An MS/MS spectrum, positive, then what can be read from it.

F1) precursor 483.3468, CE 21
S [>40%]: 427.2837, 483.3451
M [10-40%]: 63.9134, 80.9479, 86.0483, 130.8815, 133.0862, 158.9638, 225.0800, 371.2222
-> Neutral losses: C4H8 to 427.2837. Tentative composition C31H47O4+. This scan alone may not settle the call. (p = 0.72). Observed at 5.4 min.

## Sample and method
Species: Homo sapiens; human cytomegalovirus
Mass spectrometer: Thermo Orbitrap Exploris 240
Strain: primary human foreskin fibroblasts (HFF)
Material: cultured primary fibroblast cells
Treatment: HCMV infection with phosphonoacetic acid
Time: 72 hours post infection
Dose: 100 ug/mL
Method: positive mode, reversed phase C18
Project: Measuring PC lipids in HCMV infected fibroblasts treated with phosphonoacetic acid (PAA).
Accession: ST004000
